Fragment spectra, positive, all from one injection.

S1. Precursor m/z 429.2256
Peak: 141.053 / 294 = C5H10NaO3+, Peak: 296.139 / 151, Peak: 311.163 / 6616 = C18H24NaO3+, Peak: 312.166 / 977, Peak: 313.170 / 157, Peak: 429.226 / 9999 = C23H34NaO6+ precursor
Result: [M+Na]+ of C23H34O6; a weak lead is CC(CCO)C(=O)OC1CCC=C2C=CC(C)C(CCC3CC(O)CC(=O)O3)C21 or something close to it. Class: Lactones. Observed at 4.2 min.
Candidates for C23H34O6 [M+Na]+, with the chance of each: 0.18 CC(CCO)C(=O)OC1CCC=C2C=CC(C)C(CCC3CC(O)CC(=O)O3)C21; 0.06 CC(O)C(C)C(=O)OC1CCC=C2C=CC(C)C(CCC3CC(O)CC(=O)O3)C21 (in silico); 0.76 something else

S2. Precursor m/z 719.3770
Peak: 123.043 / 239, Peak: 311.161 / 1301, Peak: 316.289 / 227, Peak: 371.184 / 9999 = C20H28NaO5+, Peak: 372.187 / 2413, Peak: 373.193 / 435, Peak: 417.224 / 481, Peak: 418.228 / 214
Result: Tentative composition C40H56NaO10+. Class: Prenol lipids. Observed at 4.3 min.

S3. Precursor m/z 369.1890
Peak: 97.066 / 933, Peak: 107.085 / 1012 = C8H11+, Peak: 109.103 / 1146, Peak: 121.101 / 1247 = C9H13+, Peak: 135.117 / 1238 = C10H15+, Peak: 169.010 / 1304 = C5H6NaO5+, Peak: 201.164 / 1072 = C15H21+, Peak: 209.190 / 9999 = C14H25O+, Peak: 210.195 / 2296, Peak: 237.187 / 1307, Peak: 238.188 / 897, Peak: 255.196 / 5019 = C15H27O3+, Peak: 256.200 / 1040, Peak: 265.179 / 2407 = C14H26NaO3+, Peak: 279.196 / 2163, Peak: 323.180 / 1737, Peak: 351.179 / 1460 = C17H28NaO6+ (loss of H2O), Peak: 369.190 / 9911 = C17H30NaO7+ precursor
Result: [M+Na]+ of C17H30O7; a weak lead is 3-Hydroxytetradecane-1,3,4-tricarboxylate, CCCCCCCCCCC(C(=O)O)C(O)(CCC(=O)O)C(=O)O or something close to it. Observed at 4.3 min.
Candidates for C17H30O7 [M+Na]+, with the chance of each: 0.36 3-Hydroxytetradecane-1,3,4-tricarboxylate, CCCCCCCCCCC(C(=O)O)C(O)(CCC(=O)O)C(=O)O; 0.12 2-hydroxytetradecane-1,2,3-tricarboxylic acid, CCCCCCCCCCCC(C(=O)O)C(O)(CC(=O)O)C(=O)O; 0.52 something else

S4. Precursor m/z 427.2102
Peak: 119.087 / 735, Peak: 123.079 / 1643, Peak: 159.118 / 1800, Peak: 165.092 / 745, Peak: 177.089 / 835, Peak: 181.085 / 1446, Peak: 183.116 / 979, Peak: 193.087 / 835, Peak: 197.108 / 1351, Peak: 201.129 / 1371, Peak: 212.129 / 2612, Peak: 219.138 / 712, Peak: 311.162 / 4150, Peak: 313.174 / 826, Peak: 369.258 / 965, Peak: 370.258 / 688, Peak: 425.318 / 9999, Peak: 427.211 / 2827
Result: Tentative composition C23H32NaO6+. Observed at 4.4 min.

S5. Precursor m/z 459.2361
Peak: 95.087 / 244, Peak: 97.065 / 245, Peak: 119.084 / 315, Peak: 121.065 / 211, Peak: 134.097 / 578, Peak: 139.038 / 281, Peak: 139.076 / 233, Peak: 145.101 / 318, Peak: 159.118 / 440 = C12H15+, Peak: 162.058 / 215, Peak: 255.121 / 213, Peak: 343.189 / 9999 = C19H28NaO4+, Peak: 344.194 / 2434, Peak: 345.192 / 351, Peak: 357.168 / 228, Peak: 385.197 / 241, Peak: 459.237 / 5371 = C24H36NaO7+ precursor
Result: Tentative composition C24H36NaO7+. Observed at 4.4 min.

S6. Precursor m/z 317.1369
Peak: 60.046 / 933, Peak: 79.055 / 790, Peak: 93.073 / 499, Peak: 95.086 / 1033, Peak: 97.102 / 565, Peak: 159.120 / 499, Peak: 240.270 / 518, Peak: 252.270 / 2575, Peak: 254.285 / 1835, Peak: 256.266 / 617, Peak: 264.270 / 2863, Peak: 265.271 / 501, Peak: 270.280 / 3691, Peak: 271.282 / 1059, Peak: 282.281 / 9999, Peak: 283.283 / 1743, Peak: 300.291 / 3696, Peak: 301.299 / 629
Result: Tentative composition C16H22NaO5+. A better scan would help confirm this. Much of the strong signal is not assigned to this ion. Observed at 4.4 min.

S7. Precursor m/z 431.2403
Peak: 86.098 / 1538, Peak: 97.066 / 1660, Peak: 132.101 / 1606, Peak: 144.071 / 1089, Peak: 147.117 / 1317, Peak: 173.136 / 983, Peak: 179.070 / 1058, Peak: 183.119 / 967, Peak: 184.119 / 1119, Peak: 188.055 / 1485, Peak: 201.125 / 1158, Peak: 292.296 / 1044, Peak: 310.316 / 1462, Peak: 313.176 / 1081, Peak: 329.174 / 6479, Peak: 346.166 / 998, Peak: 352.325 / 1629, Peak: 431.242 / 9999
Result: By mass alone: 147.117 C11H15+. Observed at 4.5 min.

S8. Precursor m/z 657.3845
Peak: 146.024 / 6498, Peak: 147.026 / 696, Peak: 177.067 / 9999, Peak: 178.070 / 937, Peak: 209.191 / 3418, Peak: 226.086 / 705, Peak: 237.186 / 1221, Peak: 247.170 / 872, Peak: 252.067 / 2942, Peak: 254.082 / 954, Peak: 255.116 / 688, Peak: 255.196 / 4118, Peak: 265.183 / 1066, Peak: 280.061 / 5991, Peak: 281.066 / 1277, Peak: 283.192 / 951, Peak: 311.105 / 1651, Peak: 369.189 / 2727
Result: Tentative composition C34H57O12+. A better scan would help confirm this. Much of the strong signal is not assigned to this ion. Observed at 4.6 min.

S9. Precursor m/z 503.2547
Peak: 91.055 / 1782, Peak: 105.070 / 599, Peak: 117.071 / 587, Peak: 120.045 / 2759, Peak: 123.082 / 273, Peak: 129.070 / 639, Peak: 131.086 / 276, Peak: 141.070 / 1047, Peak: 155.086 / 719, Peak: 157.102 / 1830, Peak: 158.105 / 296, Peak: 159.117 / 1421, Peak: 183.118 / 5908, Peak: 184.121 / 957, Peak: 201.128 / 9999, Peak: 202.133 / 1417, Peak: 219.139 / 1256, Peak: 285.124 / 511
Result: By mass alone: 157.102 C12H13+, 155.086 C12H11+, 141.070 C11H9+, 129.070 C10H9+, 117.071 C9H9+, 105.070 C8H9+, 91.055 C7H7+. Possible markers: 91.055 (benzyl or tropylium). Tentative formulas, best first: C30H35N2O5+ (90% of fragment height). Observed at 4.7 min.

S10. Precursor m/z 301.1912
Peak: 81.071 / 2915 = C6H9+, Peak: 93.072 / 1196, Peak: 95.086 / 3908 = C7H11+, Peak: 107.085 / 1382 = C8H11+, Peak: 109.102 / 2137 = C8H13+, Peak: 119.085 / 1258 = C9H11+, Peak: 123.118 / 1163, Peak: 133.101 / 1362 = C10H13+, Peak: 147.119 / 1037, Peak: 151.110 / 1206, Peak: 155.144 / 1097 = C10H19O+, Peak: 186.114 / 955, Peak: 199.123 / 2500 = C13H15N2+, Peak: 200.130 / 2145, Peak: 227.118 / 2810 = C14H15N2O+ (loss of C4H10O), Peak: 240.124 / 1052, Peak: 258.137 / 1059 = C15H18N2O2+•, Peak: 301.192 / 9999 = C18H25N2O2+ precursor
Result: Tentative composition C18H25N2O2+. A better scan would help confirm this. Observed at 4.8 min.

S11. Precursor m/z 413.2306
Peak: 159.117 / 181, Peak: 296.140 / 220, Peak: 311.163 / 5615 = C18H24NaO3+, Peak: 312.166 / 1185, Peak: 313.170 / 140, Peak: 413.231 / 9999 = C23H34NaO5+ precursor
Result: Tentatively Mevastatin, CCC(C)C(=O)OC1CCC=C2C=CC(C)C(CCC3CC(O)CC(=O)O3)C21 (C23H34O5, [M+Na]+). Class: Lactones. Observed at 4.9 min.
Candidates for C23H34O5 [M+Na]+, with the chance of each: 0.63 Mevastatin, CCC(C)C(=O)OC1CCC=C2C=CC(C)C(CCC3CC(O)CC(=O)O3)C21; 0.14 CCC(C)C(=O)OC1CC(C)C=C2C=CCC(CCC3CC(O)CC(=O)O3)C21; 0.07 CCC(C)C(=O)OC1CC(C)C=C2C=CC(C)C(CC3CC(O)CC(=O)O3)C21; 0.03 CCC(C)C(=O)OC12CCC(O)C=C1C=CC(C)C2CCC1CCCC(=O)O1; 0.13 something else

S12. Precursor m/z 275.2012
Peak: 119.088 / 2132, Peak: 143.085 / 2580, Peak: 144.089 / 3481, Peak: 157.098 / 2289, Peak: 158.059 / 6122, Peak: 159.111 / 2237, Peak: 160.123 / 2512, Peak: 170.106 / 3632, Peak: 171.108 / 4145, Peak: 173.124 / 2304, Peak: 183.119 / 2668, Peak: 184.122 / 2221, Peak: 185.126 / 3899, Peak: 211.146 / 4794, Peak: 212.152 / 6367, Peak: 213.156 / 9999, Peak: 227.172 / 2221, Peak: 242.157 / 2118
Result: The ion is C18H27O2+. A better scan would help confirm this. Much of the strong signal is not assigned to this ion. Observed at 4.9 min.

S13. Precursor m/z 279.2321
Peak: 67.056 / 3479, Peak: 79.055 / 1914 = C6H7+, Peak: 81.071 / 9999 = C6H9+, Peak: 93.070 / 2142 = C7H9+, Peak: 95.086 / 9799 = C7H11+, Peak: 105.070 / 1722 = C8H9+, Peak: 107.086 / 1427 = C8H11+, Peak: 109.102 / 4050 = C8H13+, Peak: 121.102 / 1443 = C9H13+, Peak: 131.087 / 1638, Peak: 135.116 / 1825, Peak: 145.101 / 1825 = C11H13+, Peak: 167.086 / 3425, Peak: 173.133 / 1542, Peak: 178.076 / 1820, Peak: 195.082 / 2048, Peak: 223.076 / 1417, Peak: 224.129 / 5112
Result: Probably FA 18:3, C18H30O2, as [M+H]+. Observed at 5.0 min.

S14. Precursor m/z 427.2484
Peak: 105.071 / 2389 = C8H9+, Peak: 151.040 / 3559 = C8H7O3+, Peak: 159.118 / 2450 = C12H15+, Peak: 169.048 / 1932, Peak: 183.066 / 2071 = C9H11O4+, Peak: 199.147 / 2622, Peak: 209.132 / 1960, Peak: 227.110 / 1726, Peak: 227.144 / 4296 = C16H19O+, Peak: 239.144 / 1741 = C17H19O+, Peak: 255.139 / 5825 = C17H19O2+, Peak: 256.142 / 1941, Peak: 283.133 / 9999 = C18H19O3+, Peak: 315.161 / 4797 = C19H23O4+, Peak: 324.292 / 1726, Peak: 367.229 / 1960 = C24H31O3+ (loss of C2H4O2), Peak: 377.209 / 1904, Peak: 395.224 / 4731 = C25H31O4+ (loss of CH4O)
Result: Tentative composition C26H35O5+. Observed at 5.0 min.

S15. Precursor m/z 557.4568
Peak: 95.087 / 1124 = C7H11+, Peak: 105.071 / 1114 = C8H9+, Peak: 109.101 / 992 = C8H13+, Peak: 119.086 / 2398 = C9H11+, Peak: 123.079 / 966, Peak: 123.118 / 1124 = C9H15+, Peak: 131.085 / 1105, Peak: 133.102 / 1371 = C10H13+, Peak: 135.118 / 895 = C10H15+, Peak: 161.135 / 1241, Peak: 175.148 / 1423 = C13H19+, Peak: 187.149 / 1473 = C14H19+, Peak: 231.213 / 959, Peak: 317.249 / 1124 = C21H33O2+, Peak: 337.191 / 1368, Peak: 521.437 / 1612 = C36H57O2+ (loss of 2 H2O), Peak: 539.450 / 1401 = C36H59O3+ (loss of H2O), Peak: 557.456 / 9999 = C36H61O4+ precursor
Result: Tentative composition C36H61O4+. A better scan would help confirm this. Observed at 5.1 min.

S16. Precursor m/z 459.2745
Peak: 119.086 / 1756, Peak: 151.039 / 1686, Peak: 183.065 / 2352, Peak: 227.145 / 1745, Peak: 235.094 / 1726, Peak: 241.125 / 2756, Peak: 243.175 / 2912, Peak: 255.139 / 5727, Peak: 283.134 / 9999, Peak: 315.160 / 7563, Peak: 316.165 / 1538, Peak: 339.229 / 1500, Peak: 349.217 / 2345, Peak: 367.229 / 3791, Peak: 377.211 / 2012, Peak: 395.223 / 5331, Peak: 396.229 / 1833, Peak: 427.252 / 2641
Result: Tentative composition C25H40NaO6+. A better scan would help confirm this. Observed at 5.1 min.

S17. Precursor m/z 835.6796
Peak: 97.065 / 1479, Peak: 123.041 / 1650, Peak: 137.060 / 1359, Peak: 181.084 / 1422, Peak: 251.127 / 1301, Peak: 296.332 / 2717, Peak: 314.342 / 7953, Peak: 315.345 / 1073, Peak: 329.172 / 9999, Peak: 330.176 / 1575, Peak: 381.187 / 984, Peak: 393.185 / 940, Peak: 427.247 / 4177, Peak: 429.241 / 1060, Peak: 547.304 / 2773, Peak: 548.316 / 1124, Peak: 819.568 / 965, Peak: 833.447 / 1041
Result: By mass alone: 137.060 C8H9O2+, 97.065 C6H9O+. Observed at 5.1 min.

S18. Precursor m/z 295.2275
Peak: 79.055 / 3012 = C6H7+, Peak: 81.071 / 3779 = C6H9+, Peak: 83.050 / 2802 = C5H7O+, Peak: 91.055 / 4375 = C7H7+, Peak: 93.071 / 5102 = C7H9+, Peak: 95.050 / 2717 = C6H7O+, Peak: 95.086 / 5102 = C7H11+, Peak: 105.070 / 3493 = C8H9+, Peak: 107.086 / 3440 = C8H11+, Peak: 109.101 / 4604 = C8H13+, Peak: 119.085 / 3650 = C9H11+, Peak: 135.117 / 2795 = C10H15+, Peak: 137.095 / 2783, Peak: 151.112 / 9999 = C10H15O+, Peak: 161.132 / 3471 = C12H17+, Peak: 163.112 / 4265 = C11H15O+, Peak: 179.144 / 6357 = C12H19O+, Peak: 277.217 / 2751 = C18H29O2+ (loss of H2O)
Result: Ion C18H31O3+, likely [M+H]+ of C18H30O3; structure open. Observed at 5.2 min.

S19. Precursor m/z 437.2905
Peak: 102.092 / 994, Peak: 143.085 / 867 = C11H11+, Peak: 145.101 / 798 = C11H13+, Peak: 157.101 / 920 = C12H13+, Peak: 159.118 / 5620 = C12H15+, Peak: 161.133 / 1020 = C12H17+, Peak: 183.118 / 904 = C14H15+, Peak: 185.133 / 2658 = C14H17+, Peak: 201.164 / 897 = C15H21+, Peak: 211.149 / 3115 = C16H19+, Peak: 225.165 / 1072 = C17H21+, Peak: 229.159 / 889 = C16H21O+, Peak: 235.149 / 1566 = C18H19+, Peak: 253.160 / 1971, Peak: 283.264 / 6244 = C18H35O2+, Peak: 299.201 / 1044, Peak: 300.290 / 1409, Peak: 340.322 / 9999
Result: Ion C25H41O6+, likely [M+H]+ of C25H40O6; structure open. Observed at 5.2 min.
Candidates for C25H40O6 [M+H]+, with the chance of each: 0.30 Compactin acid ethyl ester, CCOC(=O)CC(O)CC(O)CCC1C(C)C=CC2=CCCC(OC(=O)C(C)CC)C21; 0.10 CCC(C)(CC)C(=O)OC1CCC=C2C=CC(C)C(CCC(O)CC(O)CC(=O)O)C21; 0.10 CCCC(C)(C)C(=O)OC1CCC=C2C=CC(C)C(CCC(O)CC(O)CC(=O)O)C21; 0.09 Simvastatin acid, CCC(C)(C)C(=O)OC1CC(C)C=C2C=CC(C)C(CCC(O)CC(O)CC(=O)O)C21; 0.41 something else

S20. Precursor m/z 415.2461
Peak: 313.178 / 5663 = C18H26NaO3+, Peak: 314.181 / 1055, Peak: 315.185 / 132, Peak: 415.246 / 9999 = C23H36NaO5+ precursor
Result: Tentative composition C23H36NaO5+. A better scan would help confirm this. Observed at 5.2 min.

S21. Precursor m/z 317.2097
Peak: 81.069 / 435 = C6H9+, Peak: 83.051 / 327, Peak: 93.072 / 351, Peak: 97.102 / 435 = C7H13+, Peak: 107.087 / 688 = C8H11+, Peak: 109.100 / 510, Peak: 113.059 / 594, Peak: 115.077 / 514 = C6H11O2+, Peak: 121.100 / 514, Peak: 123.042 / 549, Peak: 123.082 / 366 = C8H11O+, Peak: 125.098 / 391, Peak: 137.060 / 396 = C8H9O2+, Peak: 149.059 / 732, Peak: 180.110 / 371, Peak: 181.090 / 346, Peak: 198.097 / 396, Peak: 317.211 / 9999 = C18H30NaO3+ precursor
Result: Tentative composition C18H30NaO3+. Observed at 5.3 min.

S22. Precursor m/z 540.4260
Peak: 102.092 / 994 = C5H12NO+, Peak: 123.041 / 482, Peak: 123.118 / 1605 = C9H15+, Peak: 181.085 / 201, Peak: 281.138 / 209, Peak: 283.264 / 3479 = C18H35O2+, Peak: 284.267 / 781, Peak: 300.292 / 334, Peak: 340.322 / 9999 = C21H42NO2+, Peak: 341.326 / 2114, Peak: 342.327 / 284, Peak: 366.337 / 413 = C23H44NO2+, Peak: 540.426 / 2364 = C31H58NO6+ precursor
Result: Ion C31H58NO6+, likely [M+H]+ of C31H57NO6; structure open. Class: Fatty Acyls. Observed at 5.3 min.
Candidates for C31H57NO6 [M+H]+, with the chance of each: 0.23 CCCCCCCCCCCCCCCC(=O)OCCN1C(C)(C)CC(OC(=O)CCC(=O)O)CC1(C)C (in silico); 0.77 something else

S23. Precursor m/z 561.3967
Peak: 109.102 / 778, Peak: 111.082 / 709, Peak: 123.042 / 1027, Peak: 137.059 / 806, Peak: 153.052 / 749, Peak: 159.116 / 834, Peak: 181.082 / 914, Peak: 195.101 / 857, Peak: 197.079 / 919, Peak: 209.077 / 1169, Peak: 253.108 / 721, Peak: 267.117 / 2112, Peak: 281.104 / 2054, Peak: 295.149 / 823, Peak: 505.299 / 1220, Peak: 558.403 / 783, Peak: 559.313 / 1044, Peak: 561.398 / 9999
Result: By mass alone: 109.102 C8H13+. Observed at 5.5 min.

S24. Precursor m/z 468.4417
Peak: 85.066 / 820 = C5H9O+, Peak: 102.094 / 913, Peak: 109.103 / 826, Peak: 123.041 / 578, Peak: 123.079 / 752, Peak: 123.115 / 704, Peak: 137.059 / 545, Peak: 181.086 / 610, Peak: 193.086 / 590, Peak: 209.079 / 558, Peak: 223.096 / 1404, Peak: 267.127 / 536, Peak: 311.295 / 5844 = C20H39O2+, Peak: 312.300 / 1529, Peak: 328.321 / 1649 = C20H42NO2+, Peak: 368.352 / 9999 = C23H46NO2+, Peak: 369.357 / 3147, Peak: 468.442 / 4875 = C29H58NO3+ precursor
Result: The ion is C29H58NO3+. A better scan would help confirm this. Observed at 5.6 min.
Candidates for C29H57NO3 [M+H]+, with the chance of each: 0.11 CCCCCCCCCCCCCCCCCC(=O)OCCN1C(C)(C)CC(O)CC1(C)C; 0.89 something else

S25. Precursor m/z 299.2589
Peak: 69.071 / 3152 = C5H9+, Peak: 81.071 / 6708 = C6H9+, Peak: 83.086 / 3515 = C6H11+, Peak: 93.071 / 3025, Peak: 95.086 / 9999 = C7H11+, Peak: 97.101 / 3679 = C7H13+, Peak: 105.070 / 5234 = C8H9+, Peak: 107.086 / 3374 = C8H11+, Peak: 109.101 / 7299 = C8H13+, Peak: 119.085 / 3474 = C9H11+, Peak: 123.080 / 2254 = C8H11O+, Peak: 123.117 / 3352 = C9H15+, Peak: 133.102 / 5727 = C10H13+, Peak: 135.118 / 2851 = C10H15+, Peak: 137.097 / 2218 = C9H13O+, Peak: 147.117 / 4650 = C11H15+, Peak: 151.112 / 2580 = C10H15O+, Peak: 161.134 / 4113
Result: Ion C18H35O3+, likely [M+H]+ of C18H34O3; structure open. Observed at 5.6 min.
Candidates for C18H34O3 [M+H]+, with the chance of each: 0.30 FA 18:1+1O, CCCCCCCCC1OC1CCCCCCCC(=O)O; 0.05 10-Oxooctadecanoic acid, CCCCCCCCC(=O)CCCCCCCCC(=O)O; 0.04 12-Oxooctadecanoic acid, CCCCCCC(=O)CCCCCCCCCCC(=O)O; 0.61 something else

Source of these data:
Listed for the study as a whole: Acremonium antarcticum, Acremonium blochii, Acremonium furcatum, Acremonium persicinum
Instrument: impact HD
Preparation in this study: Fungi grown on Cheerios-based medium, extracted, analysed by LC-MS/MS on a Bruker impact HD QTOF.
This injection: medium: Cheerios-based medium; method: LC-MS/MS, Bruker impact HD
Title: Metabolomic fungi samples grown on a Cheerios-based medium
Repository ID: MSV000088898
